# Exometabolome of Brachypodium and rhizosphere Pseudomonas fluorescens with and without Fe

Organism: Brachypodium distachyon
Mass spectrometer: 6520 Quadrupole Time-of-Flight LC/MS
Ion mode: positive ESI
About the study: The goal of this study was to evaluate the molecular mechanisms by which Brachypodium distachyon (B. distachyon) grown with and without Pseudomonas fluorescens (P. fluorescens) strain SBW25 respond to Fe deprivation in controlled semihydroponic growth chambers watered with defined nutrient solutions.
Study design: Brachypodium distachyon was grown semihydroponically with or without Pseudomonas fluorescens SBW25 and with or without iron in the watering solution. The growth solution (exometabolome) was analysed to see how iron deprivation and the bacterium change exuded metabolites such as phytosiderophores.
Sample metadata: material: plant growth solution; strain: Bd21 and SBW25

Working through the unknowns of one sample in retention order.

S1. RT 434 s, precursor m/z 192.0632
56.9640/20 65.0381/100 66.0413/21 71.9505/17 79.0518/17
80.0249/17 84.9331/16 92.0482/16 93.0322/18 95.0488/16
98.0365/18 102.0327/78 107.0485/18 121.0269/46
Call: Best ion formula, uncertain: C10H10NO3+. (p = 0.57).
Peaks: 121.0269 = C7H5O2+ (C3H5NO lost); 107.0485 = C7H7O+ (C3H3NO2 lost); 102.0327 = C7H4N+ (C3H6O3 lost); 95.0488 = C6H7O+ (C4H3NO2 lost); 93.0322 = C6H5O+ (C4H5NO2 lost); 92.0482 = C6H6N+; 80.0249 = C5H4O+•; 65.0381 = C5H5+

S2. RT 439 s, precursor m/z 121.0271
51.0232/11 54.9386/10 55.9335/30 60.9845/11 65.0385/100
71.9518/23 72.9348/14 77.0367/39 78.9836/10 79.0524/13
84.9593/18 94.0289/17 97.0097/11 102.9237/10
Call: Likely formula C7H4O2 ([M+H]+, ion C7H5O2+). Some main peaks are unassigned, so the spectrum may be mixed.

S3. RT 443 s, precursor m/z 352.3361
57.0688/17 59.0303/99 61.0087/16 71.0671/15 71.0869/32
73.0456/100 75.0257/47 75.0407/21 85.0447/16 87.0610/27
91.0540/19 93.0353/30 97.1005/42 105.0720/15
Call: Small ions: 97.1005 C7H13+, 91.0540 C7H7+, 57.0688 C4H9+. Often a marker: 91.0540 (benzyl or tropylium); isomers are possible.

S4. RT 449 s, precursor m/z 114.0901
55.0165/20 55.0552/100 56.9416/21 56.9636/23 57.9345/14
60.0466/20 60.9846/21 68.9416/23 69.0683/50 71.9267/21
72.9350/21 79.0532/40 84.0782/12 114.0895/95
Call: Ion formula C6H12NO+; adduct and structure open. This scan alone may not settle the call.

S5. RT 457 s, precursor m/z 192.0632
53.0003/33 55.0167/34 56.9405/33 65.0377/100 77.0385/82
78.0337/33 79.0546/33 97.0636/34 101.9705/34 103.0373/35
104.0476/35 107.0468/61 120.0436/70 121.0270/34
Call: Likely formula C10H9NO3 ([M+H]+, ion C10H10NO3+). This scan alone may not settle the call. (p = 0.76).
Peaks: 121.0270 = C7H5O2+ (C3H5NO lost); 120.0436 = C7H6NO+ (C3H4O2 lost); 104.0476 = C7H6N+ (C3H4O3 lost); 103.0373 = C4H7O3+ (C6H3N lost); 79.0546 = C6H7+; 78.0337 = C5H4N+; 77.0385 = C6H5+; 65.0377 = C5H5+; 55.0167 = C3H3O+

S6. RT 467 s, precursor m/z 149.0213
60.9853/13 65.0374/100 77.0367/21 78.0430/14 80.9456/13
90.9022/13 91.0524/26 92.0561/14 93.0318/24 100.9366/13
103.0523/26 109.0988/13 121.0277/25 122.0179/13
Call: Best ion formula, uncertain: C8H5O3+. Some main peaks are unassigned, so the spectrum may be mixed.

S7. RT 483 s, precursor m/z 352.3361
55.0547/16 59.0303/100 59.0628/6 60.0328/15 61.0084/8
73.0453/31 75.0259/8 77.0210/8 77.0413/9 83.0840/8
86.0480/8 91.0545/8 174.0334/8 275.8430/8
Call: Small ions: 91.0545 C7H7+, 83.0840 C6H11+, 55.0547 C4H7+.

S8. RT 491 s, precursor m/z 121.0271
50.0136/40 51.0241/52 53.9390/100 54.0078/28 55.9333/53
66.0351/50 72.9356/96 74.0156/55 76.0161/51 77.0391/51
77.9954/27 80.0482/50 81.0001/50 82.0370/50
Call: Best ion formula, uncertain: C7H5O2+. This scan alone may not settle the call. Some main peaks are unassigned, so the spectrum may be mixed.

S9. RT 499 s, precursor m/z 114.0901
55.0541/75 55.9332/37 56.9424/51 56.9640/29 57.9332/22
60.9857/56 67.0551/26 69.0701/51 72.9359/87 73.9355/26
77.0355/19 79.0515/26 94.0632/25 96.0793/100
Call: Ion formula C6H12NO+; adduct and structure open. This scan alone may not settle the call. Some main peaks are unassigned, so the spectrum may be mixed.

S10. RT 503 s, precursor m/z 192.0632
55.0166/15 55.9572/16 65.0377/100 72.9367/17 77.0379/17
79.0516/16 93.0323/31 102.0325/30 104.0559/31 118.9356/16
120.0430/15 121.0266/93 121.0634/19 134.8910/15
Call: Likely formula C10H9NO3 ([M+H]+, ion C10H10NO3+). This scan alone may not settle the call. (p = 0.75).
Peaks: 121.0634 = C8H9O+ (C2HNO2 lost); 121.0266 = C7H5O2+ (C3H5NO lost); 120.0430 = C7H6NO+ (C3H4O2 lost); 102.0325 = C7H4N+ (C3H6O3 lost); 93.0323 = C6H5O+ (C4H5NO2 lost); 77.0379 = C6H5+; 65.0377 = C5H5+; 55.0166 = C3H3O+

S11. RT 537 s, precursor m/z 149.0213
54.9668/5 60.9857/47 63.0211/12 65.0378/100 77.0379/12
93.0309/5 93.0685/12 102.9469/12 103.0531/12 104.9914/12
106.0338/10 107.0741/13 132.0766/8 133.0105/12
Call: Ion formula C8H5O3+; adduct and structure open. This scan alone may not settle the call. Some main peaks are unassigned, so the spectrum may be mixed.

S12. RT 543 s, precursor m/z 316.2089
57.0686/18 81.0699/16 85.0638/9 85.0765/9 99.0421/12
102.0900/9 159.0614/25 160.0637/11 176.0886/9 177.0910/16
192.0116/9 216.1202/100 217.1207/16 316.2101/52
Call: Likely formula C16H29NO5 ([M+H]+, ion C16H30NO5+). (p = 0.78).
Peaks: 316.2101 = C16H30NO5+ (precursor); 216.1202 = C10H18NO4+; 102.0900 = C5H12NO+; 85.0638 = C5H9O+; 81.0699 = C6H9+; 57.0686 = C4H9+
Chance of each structure for C16H29NO5 [M+H]+: COC(=O)CCC(=O)OCCN1C(C)(C)CC(O)CC1(C)C: 38%; C=C(CC(=O)OC)OOCCN1C(C)(C)CC(O)CC1(C)C: 18%; other: 44%

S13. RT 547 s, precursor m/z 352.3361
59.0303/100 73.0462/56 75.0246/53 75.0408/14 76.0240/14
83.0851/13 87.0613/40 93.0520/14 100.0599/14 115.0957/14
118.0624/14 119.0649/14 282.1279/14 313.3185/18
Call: Small ions: 83.0851 C6H11+.

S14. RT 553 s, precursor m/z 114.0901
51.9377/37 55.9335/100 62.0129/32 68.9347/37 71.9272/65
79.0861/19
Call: Ion formula C6H12NO+; adduct and structure open. This scan alone may not settle the call. Some main peaks are unassigned, so the spectrum may be mixed.

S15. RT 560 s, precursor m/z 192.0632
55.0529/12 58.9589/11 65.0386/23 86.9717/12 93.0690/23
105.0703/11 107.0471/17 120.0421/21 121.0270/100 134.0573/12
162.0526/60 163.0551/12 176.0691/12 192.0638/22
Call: Best ion formula, uncertain: C10H10NO3+. (p = 0.59).
Peaks: 192.0638 = C10H10NO3+ (precursor); 162.0526 = C9H8NO2+ (CH2O lost); 121.0270 = C7H5O2+ (C3H5NO lost); 93.0690 = C7H9+ (C3HNO3 lost); 65.0386 = C5H5+; 55.0529 = C4H7+

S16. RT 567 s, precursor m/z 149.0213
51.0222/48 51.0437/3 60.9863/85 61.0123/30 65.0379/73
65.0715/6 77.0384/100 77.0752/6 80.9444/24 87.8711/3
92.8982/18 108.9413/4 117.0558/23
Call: Best ion formula, uncertain: C8H5O3+. (p = 0.79).
Peaks: 77.0384 = C6H5+ (C2O3 lost); 65.0379 = C5H5+ (C3O3 lost); 51.0222 = C4H3+ (C4H2O3 lost)

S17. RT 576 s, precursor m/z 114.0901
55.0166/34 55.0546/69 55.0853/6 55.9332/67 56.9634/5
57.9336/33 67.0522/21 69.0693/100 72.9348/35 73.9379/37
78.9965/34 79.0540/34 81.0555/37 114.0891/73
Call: Ion formula C6H12NO+; adduct and structure open.

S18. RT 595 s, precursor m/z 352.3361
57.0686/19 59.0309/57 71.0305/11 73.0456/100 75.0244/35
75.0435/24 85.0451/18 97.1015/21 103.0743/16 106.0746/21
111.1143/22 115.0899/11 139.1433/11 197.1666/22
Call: Small ions: 75.0435 C3H7O2+, 57.0686 C4H9+.

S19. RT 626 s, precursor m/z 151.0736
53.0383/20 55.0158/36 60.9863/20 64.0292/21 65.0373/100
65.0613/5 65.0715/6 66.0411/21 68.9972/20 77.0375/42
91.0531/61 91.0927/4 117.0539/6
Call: Likely formula C9H10O2 ([M+H]+, ion C9H11O2+). (p = 0.83).
Peaks: 91.0531 = C7H7+ (C2H4O2 lost); 77.0375 = C6H5+ (C3H6O2 lost); 68.9972 = C3HO2+ (C6H10 lost); 65.0373 = C5H5+ (C4H6O2 lost); 64.0292 = C5H4+•; 53.0383 = C4H5+ (C5H6O2 lost)
Chance of each structure for C9H10O2 [M+H]+: 2-Methoxy-4-vinylphenol, C=Cc1ccc(O)c(OC)c1: 18%; other: 82%

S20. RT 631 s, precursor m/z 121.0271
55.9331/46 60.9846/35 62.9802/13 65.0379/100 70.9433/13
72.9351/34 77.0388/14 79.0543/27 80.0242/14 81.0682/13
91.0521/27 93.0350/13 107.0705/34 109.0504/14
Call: Best ion formula, uncertain: C7H5O2+. Some main peaks are unassigned, so the spectrum may be mixed.

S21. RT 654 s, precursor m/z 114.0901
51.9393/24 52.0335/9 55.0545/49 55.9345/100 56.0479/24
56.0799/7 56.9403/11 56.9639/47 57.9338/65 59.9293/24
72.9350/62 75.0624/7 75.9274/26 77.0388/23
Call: Ion formula C6H12NO+; adduct and structure open. This scan alone may not settle the call. Some main peaks are unassigned, so the spectrum may be mixed.

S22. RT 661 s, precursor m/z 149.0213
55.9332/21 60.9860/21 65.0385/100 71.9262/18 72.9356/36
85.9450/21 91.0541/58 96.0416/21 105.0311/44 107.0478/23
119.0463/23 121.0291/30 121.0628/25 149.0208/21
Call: Best ion formula, uncertain: C8H5O3+. This scan alone may not settle the call. Some main peaks are unassigned, so the spectrum may be mixed.

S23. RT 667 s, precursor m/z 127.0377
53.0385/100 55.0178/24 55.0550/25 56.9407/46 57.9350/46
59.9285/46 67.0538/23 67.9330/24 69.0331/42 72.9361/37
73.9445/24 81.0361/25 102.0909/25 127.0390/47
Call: Ion formula C6H7O3+; adduct and structure open. Some main peaks are unassigned, so the spectrum may be mixed.

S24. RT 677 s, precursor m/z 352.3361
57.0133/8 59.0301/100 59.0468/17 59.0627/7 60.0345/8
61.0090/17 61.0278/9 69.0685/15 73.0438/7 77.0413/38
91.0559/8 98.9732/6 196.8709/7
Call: Small ions: 69.0685 C5H9+, 61.0278 C2H5O2+.

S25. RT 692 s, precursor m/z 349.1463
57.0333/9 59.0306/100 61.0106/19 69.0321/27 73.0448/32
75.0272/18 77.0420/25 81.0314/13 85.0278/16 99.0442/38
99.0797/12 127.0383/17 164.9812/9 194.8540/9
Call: Best ion formula, uncertain: C15H25O9+. This scan alone may not settle the call. Some main peaks are unassigned, so the spectrum may be mixed.

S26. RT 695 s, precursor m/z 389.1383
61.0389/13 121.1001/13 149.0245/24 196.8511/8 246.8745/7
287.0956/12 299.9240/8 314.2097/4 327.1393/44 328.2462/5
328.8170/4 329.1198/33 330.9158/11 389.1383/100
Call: Best ion formula, uncertain: C15H26NaO10+. This scan alone may not settle the call. (p = 0.73).
Peaks: 389.1383 = C15H26NaO10+ (precursor); 327.1393 = C14H24NaO7+ (CH2O3 lost); 287.0956 = C9H19O10+; 121.1001 = C9H13+

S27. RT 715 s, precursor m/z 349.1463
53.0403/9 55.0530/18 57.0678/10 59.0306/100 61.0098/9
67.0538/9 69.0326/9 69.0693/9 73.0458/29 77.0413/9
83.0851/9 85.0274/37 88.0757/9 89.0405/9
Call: Best ion formula, uncertain: C15H25O9+. This scan alone may not settle the call. Some main peaks are unassigned, so the spectrum may be mixed.

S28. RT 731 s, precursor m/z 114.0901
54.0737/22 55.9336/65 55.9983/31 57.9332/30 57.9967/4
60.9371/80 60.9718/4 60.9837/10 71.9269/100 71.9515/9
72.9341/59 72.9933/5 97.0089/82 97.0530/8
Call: Best ion formula, uncertain: C6H12NO+. This scan alone may not settle the call. Some main peaks are unassigned, so the spectrum may be mixed.

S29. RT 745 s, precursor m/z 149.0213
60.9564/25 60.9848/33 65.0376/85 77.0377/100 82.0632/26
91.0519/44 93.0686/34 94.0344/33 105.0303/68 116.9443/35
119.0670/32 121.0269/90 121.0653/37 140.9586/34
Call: Best ion formula, uncertain: C8H5O3+. This scan alone may not settle the call. Some main peaks are unassigned, so the spectrum may be mixed.
